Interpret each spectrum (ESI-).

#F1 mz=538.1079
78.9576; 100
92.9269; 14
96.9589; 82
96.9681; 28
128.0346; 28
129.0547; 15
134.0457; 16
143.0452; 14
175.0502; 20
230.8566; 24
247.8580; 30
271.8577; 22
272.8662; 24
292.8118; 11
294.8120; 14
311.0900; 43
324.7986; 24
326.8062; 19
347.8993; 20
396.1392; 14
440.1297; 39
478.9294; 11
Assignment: Precursor loses H3PO4 to 440.1297. Small ions: 143.0452 C5H7N2O3-, 129.0547 C6H9O3-, 128.0346 C5H6NO3-. No formula scored well. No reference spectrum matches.

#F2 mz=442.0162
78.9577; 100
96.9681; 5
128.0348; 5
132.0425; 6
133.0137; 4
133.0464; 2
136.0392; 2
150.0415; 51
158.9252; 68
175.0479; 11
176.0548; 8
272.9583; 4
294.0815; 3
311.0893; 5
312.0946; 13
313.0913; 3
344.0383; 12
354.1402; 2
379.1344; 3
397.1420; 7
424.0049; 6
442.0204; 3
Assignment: Precursor loses H3PO4 to 344.0383. Likely Guanosine diphosphate, Nc1nc(=O)c2ncn(C3OC(COP(=O)(O)OP(=O)(O)O)C(O)C3O)c2[nH]1 (C10H15N5O11P2, [M-H]-). Likely class: Purine nucleotides. (p = 0.80).
Chance of each structure for C10H15N5O11P2 [M-H]-: Guanosine diphosphate, Nc1nc(=O)c2ncn(C3OC(COP(=O)(O)OP(=O)(O)O)C(O)C3O)c2[nH]1 (80%) | not listed (20%)

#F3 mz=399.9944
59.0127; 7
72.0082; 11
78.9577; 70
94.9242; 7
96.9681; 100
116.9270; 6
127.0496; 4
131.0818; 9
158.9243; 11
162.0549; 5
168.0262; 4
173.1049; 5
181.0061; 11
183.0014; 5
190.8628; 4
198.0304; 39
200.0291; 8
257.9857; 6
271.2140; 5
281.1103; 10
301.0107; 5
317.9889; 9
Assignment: Small ions: 131.0818 C5H11N2O2-, 72.0082 C2H2NO2-, 59.0127 C2H3O2-. No formula scored well. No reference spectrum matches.

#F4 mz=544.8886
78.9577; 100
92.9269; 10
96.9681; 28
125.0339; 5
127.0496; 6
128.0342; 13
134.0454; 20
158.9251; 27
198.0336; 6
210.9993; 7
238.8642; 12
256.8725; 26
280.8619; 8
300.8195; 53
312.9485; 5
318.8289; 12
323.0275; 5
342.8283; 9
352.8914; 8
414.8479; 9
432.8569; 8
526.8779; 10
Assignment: Reads as inorganic or metal-containing ion. (p = 0.80).

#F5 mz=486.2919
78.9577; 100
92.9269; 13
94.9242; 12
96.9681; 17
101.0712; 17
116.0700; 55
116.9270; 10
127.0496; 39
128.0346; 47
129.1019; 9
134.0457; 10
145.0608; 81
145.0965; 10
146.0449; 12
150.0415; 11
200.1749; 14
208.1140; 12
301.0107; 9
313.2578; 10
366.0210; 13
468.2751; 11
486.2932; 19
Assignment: Small ions: 146.0449 C5H8NO4-, 145.0965 C6H13N2O2-, 145.0608 C5H9N2O3-, 128.0346 C5H6NO3-, 127.0496 C5H7N2O2-, 101.0712 C4H9N2O-. No formula scored well. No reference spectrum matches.

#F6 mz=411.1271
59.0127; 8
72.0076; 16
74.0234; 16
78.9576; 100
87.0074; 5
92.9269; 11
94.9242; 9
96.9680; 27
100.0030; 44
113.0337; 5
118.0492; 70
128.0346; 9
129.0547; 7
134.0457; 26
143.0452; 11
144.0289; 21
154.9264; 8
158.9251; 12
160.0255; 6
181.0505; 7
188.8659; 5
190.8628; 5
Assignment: Small ions: 143.0452 C5H7N2O3-, 129.0547 C6H9O3-, 128.0346 C5H6NO3-, 100.0030 C3H2NO3-, 59.0127 C2H3O2-. No formula scored well. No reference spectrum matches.

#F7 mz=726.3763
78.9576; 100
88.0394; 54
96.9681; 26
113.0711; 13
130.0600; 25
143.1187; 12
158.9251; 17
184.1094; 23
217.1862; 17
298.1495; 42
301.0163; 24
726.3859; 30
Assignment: Small ions: 113.0711 C5H9N2O-, 88.0394 C3H6NO2-. No formula scored well. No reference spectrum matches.

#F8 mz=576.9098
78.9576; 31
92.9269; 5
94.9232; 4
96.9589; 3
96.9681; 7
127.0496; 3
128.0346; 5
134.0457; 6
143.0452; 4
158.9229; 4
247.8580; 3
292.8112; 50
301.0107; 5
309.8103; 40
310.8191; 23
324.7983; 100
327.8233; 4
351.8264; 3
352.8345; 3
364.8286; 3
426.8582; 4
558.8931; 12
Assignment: Reads as inorganic or metal-containing ion. (p = 0.80).

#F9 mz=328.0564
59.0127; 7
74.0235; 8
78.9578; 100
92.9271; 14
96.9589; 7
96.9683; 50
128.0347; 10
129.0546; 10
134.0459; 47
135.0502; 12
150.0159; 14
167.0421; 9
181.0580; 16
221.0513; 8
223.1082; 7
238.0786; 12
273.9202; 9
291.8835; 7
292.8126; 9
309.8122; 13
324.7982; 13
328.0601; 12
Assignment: Small ions: 129.0546 C6H9O3-, 128.0347 C5H6NO3-, 74.0235 C2H4NO2-, 59.0127 C2H3O2-. No formula scored well. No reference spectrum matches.

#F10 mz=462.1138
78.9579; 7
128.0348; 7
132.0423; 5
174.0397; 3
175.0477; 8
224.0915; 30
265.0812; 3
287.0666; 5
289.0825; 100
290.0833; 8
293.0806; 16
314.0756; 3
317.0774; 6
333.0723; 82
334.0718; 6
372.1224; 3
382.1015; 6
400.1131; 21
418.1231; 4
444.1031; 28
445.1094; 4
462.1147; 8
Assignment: [M+Na-2H]- of C19H19N7O6; probably folic acid, Nc1nc(=O)c2nc(CNc3ccc(C(=O)NC(CCC(=O)O)C(=O)O)cc3)cnc2[nH]1 or a near isomer. This ion alone may not settle the call. (p = 0.81).

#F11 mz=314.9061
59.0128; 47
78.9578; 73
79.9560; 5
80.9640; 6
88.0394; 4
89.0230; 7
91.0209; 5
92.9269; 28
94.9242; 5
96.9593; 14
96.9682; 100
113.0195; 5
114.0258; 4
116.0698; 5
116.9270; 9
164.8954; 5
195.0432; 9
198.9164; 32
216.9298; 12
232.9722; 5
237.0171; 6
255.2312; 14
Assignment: Reads as inorganic or metal-containing ion. (p = 0.80).

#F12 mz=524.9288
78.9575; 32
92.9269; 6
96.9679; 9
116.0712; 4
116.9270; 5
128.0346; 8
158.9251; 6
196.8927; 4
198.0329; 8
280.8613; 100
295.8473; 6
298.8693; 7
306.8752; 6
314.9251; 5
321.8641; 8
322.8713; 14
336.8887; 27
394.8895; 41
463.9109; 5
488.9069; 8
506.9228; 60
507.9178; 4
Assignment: Reads as inorganic or metal-containing ion. (p = 0.80).

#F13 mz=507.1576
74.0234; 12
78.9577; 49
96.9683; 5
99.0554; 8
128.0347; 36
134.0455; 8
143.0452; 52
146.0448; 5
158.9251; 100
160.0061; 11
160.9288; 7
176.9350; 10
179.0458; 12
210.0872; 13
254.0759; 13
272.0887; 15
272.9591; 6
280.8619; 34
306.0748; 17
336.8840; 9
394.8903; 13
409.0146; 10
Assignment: Small ions: 146.0448 C5H8NO4-, 143.0452 C5H7N2O3-, 128.0347 C5H6NO3-, 99.0554 C4H7N2O-. No formula scored well. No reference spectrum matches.

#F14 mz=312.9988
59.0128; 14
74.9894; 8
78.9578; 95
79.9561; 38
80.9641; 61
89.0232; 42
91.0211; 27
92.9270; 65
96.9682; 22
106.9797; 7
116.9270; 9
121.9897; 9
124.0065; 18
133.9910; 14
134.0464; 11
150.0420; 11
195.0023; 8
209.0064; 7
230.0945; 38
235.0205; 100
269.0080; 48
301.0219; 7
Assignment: Precursor loses CO2 to 269.0080. Small ions: 134.0464 C5H4N5-, 89.0232 C3H5O3-, 59.0128 C2H3O2-. No formula scored well. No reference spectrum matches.

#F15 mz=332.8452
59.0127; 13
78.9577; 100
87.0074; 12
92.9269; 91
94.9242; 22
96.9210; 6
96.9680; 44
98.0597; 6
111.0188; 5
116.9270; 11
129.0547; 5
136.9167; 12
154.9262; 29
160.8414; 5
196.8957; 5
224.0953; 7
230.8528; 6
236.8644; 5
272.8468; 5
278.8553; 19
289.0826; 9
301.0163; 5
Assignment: Reads as inorganic or metal-containing ion. (p = 0.80).

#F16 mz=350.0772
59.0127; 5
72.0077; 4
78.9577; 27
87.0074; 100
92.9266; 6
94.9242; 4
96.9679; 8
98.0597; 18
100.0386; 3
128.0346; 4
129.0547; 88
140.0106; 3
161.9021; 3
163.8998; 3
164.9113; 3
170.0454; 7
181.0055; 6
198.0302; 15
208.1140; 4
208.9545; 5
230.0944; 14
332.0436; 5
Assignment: Small ions: 129.0547 C6H9O3-, 87.0074 C3H3O3-. No formula scored well. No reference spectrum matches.

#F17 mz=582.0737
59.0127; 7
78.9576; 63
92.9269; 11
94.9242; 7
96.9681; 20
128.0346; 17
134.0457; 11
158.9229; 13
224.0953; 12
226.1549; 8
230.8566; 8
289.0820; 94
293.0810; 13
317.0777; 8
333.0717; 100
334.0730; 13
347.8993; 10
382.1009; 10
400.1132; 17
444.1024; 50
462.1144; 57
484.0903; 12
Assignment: Small ions: 128.0346 C5H6NO3-, 59.0127 C2H3O2-. No formula scored well. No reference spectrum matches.

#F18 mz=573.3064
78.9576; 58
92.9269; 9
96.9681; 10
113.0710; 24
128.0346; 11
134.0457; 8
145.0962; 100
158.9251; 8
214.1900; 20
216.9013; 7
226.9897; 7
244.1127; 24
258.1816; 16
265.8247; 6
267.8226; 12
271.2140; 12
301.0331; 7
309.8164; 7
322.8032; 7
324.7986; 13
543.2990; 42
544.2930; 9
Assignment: Small ions: 128.0346 C5H6NO3-, 113.0710 C5H9N2O-. No formula scored well. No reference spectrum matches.

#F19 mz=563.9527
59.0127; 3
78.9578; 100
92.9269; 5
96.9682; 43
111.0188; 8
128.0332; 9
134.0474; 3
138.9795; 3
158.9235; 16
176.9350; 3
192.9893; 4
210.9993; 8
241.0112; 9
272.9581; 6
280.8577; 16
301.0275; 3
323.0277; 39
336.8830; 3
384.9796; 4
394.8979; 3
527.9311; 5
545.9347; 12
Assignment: Reads as inorganic or metal-containing ion. (p = 0.80).

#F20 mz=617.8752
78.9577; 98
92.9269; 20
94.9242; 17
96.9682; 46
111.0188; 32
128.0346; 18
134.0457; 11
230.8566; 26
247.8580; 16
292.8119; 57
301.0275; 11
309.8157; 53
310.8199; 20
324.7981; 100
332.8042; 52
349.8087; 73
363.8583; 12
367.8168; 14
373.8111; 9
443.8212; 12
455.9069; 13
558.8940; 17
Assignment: Reads as inorganic or metal-containing ion. (p = 0.80).

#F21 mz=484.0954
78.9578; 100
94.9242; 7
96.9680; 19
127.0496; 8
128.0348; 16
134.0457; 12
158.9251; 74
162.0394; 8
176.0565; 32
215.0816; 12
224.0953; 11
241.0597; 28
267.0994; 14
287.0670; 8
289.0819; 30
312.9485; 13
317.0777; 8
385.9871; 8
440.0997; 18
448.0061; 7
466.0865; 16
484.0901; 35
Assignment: Small ions: 128.0348 C5H6NO3-, 127.0496 C5H7N2O2-. No formula scored well. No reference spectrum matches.

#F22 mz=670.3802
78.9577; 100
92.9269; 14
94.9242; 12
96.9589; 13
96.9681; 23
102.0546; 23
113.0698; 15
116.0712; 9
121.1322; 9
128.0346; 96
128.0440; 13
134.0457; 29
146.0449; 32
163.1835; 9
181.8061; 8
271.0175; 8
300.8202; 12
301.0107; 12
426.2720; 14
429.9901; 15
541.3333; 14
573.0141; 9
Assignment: Precursor loses C5H7NO3 to 541.3333. Small ions: 146.0449 C5H8NO4-, 128.0346 C5H6NO3-, 116.0712 C5H10NO2-, 102.0546 C4H8NO2-. No formula scored well. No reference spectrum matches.

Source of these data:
Species named by the depositors: Rattus norvegicus
MS platform: Thermo Q Exactive HF-X Orbitrap
Method: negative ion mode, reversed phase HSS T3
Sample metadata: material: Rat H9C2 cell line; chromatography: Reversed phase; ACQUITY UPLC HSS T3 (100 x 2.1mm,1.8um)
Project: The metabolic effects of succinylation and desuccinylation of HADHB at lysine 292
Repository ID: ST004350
